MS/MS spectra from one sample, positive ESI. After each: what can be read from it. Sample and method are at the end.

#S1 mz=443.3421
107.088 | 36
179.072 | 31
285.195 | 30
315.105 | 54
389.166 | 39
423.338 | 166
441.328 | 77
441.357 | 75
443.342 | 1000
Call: Best ion formula, uncertain: C28H44FN2O+. RT = 8.3 min.
Assigned peaks: 107.088 = C5H12FO+ | 285.195 = C18H25N2O+ | 423.338 = C28H43N2O+ | 443.342 = precursor
Ranked candidates for C28H43FN2O [M+H]+: 5-decyl-2-[4-(2-fluorooctoxy)phenyl]pyrimidine, CCCCCCCCCCc1cnc(-c2ccc(OCC(F)CCCCCC)cc2)nc1, p=39% | something else, p=61%

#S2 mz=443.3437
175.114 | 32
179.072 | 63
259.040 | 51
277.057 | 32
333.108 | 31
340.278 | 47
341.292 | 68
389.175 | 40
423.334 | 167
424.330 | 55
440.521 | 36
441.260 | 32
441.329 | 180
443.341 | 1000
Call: Best ion formula, uncertain: C29H45O3+. What was isolated is the M+2 isotope of that ion. RT = 8.2 min

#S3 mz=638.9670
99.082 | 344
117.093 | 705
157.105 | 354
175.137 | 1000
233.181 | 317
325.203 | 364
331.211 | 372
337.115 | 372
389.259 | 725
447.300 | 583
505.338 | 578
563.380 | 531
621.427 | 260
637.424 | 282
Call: By mass alone: 117.093 C6H13O2+, 99.082 C6H11O+. Formula: undetermined. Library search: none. RT = 8.6 min

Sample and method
Organism or sample type: Homo sapiens
MS platform: maXis
Preparation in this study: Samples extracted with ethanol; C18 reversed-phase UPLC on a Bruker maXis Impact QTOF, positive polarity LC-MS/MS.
Material: oral cavity swab
Clinical group: healthy late preterm infant
Method: C18 RP-UPLC maXis Impact positive mode
